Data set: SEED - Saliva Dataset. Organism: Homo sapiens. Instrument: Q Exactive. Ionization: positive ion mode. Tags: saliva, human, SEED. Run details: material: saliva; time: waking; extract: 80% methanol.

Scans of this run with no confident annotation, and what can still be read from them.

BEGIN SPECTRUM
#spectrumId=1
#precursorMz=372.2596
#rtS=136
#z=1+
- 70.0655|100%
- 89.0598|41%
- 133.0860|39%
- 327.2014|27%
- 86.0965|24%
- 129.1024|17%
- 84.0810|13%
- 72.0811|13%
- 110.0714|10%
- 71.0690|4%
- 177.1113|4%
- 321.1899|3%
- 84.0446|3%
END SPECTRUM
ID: Composition C16H38NO8+; not identified further. Likely class: Organooxygen compounds. This scan alone may not settle the call. Estimated probability 0.92.

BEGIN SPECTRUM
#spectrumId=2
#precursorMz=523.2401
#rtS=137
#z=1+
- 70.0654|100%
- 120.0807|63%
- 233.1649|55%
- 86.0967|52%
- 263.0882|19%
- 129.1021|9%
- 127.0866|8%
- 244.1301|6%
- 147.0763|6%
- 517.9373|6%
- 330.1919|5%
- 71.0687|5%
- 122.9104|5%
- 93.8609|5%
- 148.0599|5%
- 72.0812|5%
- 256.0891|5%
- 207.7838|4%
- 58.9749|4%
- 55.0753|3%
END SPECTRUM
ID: Low-mass fragments fit 147.0763 C5H11N2O3+, 129.1021 C6H13N2O+, 127.0866 C6H11N2O+, 120.0807 C8H10N+, 86.0967 C5H12N+, 70.0654 C4H8N+.

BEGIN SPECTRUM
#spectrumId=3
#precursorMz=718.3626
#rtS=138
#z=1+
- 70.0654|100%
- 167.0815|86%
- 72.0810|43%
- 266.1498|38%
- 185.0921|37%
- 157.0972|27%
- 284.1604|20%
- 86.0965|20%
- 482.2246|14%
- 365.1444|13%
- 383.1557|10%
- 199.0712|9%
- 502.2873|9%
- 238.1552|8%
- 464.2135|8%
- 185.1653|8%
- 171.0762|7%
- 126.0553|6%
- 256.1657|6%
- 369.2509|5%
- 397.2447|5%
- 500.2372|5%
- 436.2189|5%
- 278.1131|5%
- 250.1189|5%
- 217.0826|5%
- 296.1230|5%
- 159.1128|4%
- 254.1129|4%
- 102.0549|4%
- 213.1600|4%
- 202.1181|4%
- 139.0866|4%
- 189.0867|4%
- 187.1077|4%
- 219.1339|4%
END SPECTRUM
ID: Likely formula C30H51N7O13 ([M+H]+, ion C30H52N7O13+). Likely class: Polypeptides. Estimated probability 0.81.

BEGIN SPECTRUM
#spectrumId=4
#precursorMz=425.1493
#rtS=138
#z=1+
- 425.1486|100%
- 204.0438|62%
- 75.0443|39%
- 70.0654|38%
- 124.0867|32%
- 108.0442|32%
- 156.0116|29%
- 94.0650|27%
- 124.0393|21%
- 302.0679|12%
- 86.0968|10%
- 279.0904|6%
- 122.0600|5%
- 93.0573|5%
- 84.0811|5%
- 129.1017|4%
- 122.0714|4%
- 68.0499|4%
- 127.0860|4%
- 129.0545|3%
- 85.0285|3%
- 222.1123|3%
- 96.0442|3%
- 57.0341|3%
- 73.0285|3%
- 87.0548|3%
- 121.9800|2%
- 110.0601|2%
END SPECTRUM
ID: Peaks explained: 124.0867 C6H10N3+, 75.0443 C3H7O2+, 70.0654 C4H8N+. Ion formula probably C18H25N4O6S+. Estimated probability 0.61.
Structure candidates for C18H24N4O6S [M+H]+, most likely first: Cc1cc(C)nc(NS(=O)(=O)c2ccc(NC3OC(C)C(O)C(O)C3O)cc2)n1 (in silico): 0.16; none of these: 0.84

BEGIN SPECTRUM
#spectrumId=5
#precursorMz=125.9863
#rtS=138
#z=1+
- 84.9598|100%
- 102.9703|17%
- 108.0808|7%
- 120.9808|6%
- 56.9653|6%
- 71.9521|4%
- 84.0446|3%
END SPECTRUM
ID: Reads as calcium adduct ion (CaC3H4NO2+). Estimated probability 0.65.

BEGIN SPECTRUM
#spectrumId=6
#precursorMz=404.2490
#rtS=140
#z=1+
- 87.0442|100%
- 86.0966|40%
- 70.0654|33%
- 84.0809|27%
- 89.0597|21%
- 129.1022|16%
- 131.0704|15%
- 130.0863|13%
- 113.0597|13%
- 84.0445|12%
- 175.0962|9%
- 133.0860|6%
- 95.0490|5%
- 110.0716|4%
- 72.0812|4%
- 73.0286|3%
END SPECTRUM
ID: Ion formula probably C16H38NO10+. Another ion of the same compound would help confirm this. Estimated probability 0.57.

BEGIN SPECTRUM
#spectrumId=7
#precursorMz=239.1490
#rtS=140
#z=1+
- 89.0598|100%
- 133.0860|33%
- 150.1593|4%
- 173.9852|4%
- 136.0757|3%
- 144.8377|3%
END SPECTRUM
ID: Tentatively pentaethylene glycol, OCCOCCOCCOCCOCCO (C10H22O6, [M+H]+). Estimated probability 0.69.
Structure candidates for C10H22O6 [M+H]+, most likely first: pentaethylene glycol, OCCOCCOCCOCCOCCO: 0.69; none of these: 0.31

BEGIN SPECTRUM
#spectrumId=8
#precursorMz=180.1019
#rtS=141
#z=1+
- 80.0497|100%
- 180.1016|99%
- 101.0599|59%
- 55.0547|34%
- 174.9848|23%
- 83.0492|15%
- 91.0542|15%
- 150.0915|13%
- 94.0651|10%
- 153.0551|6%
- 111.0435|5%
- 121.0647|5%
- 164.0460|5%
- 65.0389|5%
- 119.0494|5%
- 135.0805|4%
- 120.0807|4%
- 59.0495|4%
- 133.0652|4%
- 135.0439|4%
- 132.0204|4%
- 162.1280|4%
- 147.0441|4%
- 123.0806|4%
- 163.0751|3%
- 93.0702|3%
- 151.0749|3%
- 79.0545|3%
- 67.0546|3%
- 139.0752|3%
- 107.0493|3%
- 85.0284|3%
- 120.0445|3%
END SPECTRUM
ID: Main product ions: 101.0599 C5H9O2+, 80.0497 C5H6N+. Tentatively carboxybutylpyridinium, O=C(O)CCCC[n+]1ccccc1 (C10H14NO2, [M]+). Estimated probability 0.67.
Structure candidates for C10H14NO2 [M]+, most likely first: carboxybutylpyridinium, O=C(O)CCCC[n+]1ccccc1: 0.67; none of these: 0.33

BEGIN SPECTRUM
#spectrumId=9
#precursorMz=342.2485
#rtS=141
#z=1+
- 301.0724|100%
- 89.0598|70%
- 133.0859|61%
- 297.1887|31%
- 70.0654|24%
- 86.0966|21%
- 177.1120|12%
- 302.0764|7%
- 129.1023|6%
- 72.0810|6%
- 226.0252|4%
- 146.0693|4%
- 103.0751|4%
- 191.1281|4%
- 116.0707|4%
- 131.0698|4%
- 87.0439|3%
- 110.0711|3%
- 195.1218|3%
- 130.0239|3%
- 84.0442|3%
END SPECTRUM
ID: Ion formula probably C15H36NO7+. This scan alone may not settle the call. Estimated probability 0.77.

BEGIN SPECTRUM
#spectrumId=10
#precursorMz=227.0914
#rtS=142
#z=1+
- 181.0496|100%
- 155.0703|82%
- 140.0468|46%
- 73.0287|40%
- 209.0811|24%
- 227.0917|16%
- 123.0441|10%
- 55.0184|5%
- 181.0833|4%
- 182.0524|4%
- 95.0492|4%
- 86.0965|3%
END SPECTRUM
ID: [M+H]+ of C11H14O5, probably COc1cc(C(=O)CCO)cc(OC)c1O. Likely class: Organooxygen compounds. Estimated probability 0.73.
Structure candidates for C11H14O5 [M+H]+, most likely first: COc1cc(C(=O)CCO)cc(OC)c1O: 0.73; none of these: 0.27

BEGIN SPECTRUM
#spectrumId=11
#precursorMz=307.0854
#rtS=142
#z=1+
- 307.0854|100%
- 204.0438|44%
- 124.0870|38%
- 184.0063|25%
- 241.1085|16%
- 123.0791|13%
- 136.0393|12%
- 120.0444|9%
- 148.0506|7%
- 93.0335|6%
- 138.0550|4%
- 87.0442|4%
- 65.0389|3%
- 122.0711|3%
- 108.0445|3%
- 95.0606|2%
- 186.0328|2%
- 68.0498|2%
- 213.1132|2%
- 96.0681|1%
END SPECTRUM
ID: [M+H]+ of C13H14N4O3S, probably Cc1cc(C)nc(NS(=O)(=O)c2ccc(NC=O)cc2)n1. Estimated probability 0.73.
Structure candidates for C13H14N4O3S [M+H]+, most likely first: Cc1cc(C)nc(NS(=O)(=O)c2ccc(NC=O)cc2)n1: 0.73; none of these: 0.27

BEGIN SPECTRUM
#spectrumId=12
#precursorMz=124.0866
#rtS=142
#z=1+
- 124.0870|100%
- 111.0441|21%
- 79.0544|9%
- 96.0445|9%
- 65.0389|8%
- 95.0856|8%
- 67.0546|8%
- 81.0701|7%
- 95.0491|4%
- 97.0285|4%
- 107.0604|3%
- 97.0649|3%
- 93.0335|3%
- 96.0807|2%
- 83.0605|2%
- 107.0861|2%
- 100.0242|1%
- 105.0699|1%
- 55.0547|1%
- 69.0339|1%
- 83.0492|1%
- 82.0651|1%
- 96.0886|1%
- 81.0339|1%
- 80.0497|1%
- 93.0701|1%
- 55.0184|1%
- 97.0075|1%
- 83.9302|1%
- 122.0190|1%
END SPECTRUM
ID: Ion formula probably C6H10N3+.

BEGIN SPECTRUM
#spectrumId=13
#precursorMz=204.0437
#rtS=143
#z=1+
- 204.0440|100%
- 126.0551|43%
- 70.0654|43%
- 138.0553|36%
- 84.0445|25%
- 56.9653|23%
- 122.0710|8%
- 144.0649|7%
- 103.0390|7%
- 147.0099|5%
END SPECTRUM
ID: Ion formula probably C14H6NO+. Possibly formed in the source.

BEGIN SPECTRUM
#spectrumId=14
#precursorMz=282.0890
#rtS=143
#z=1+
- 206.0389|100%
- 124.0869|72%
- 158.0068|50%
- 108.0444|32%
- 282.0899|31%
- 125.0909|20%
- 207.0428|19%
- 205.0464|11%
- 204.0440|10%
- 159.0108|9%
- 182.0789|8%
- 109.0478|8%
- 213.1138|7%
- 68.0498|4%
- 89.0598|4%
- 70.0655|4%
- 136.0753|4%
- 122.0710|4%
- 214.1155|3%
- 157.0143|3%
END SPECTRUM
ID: Low-mass fragments fit 124.0869 C6H10N3+, 108.0444 C6H6NO+.

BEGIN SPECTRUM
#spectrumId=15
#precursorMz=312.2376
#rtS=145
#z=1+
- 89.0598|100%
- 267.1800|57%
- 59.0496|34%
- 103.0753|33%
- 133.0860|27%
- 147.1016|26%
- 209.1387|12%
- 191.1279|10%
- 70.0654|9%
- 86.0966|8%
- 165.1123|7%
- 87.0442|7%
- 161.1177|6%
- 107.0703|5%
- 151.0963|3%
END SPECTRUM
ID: Likely formula C14H30O6 ([M+NH4]+, ion C14H34NO6+). This scan alone may not settle the call. Estimated probability 0.77.

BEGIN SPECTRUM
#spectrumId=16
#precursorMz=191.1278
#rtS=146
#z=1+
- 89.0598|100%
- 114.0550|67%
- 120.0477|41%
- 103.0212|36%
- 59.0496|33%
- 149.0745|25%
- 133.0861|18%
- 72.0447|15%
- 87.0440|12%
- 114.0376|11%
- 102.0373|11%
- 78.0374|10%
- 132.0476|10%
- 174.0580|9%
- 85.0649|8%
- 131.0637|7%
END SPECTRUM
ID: Likely formula C9H18O4 ([M+H]+, ion C9H19O4+). Much of the strong signal is not assigned to this ion.
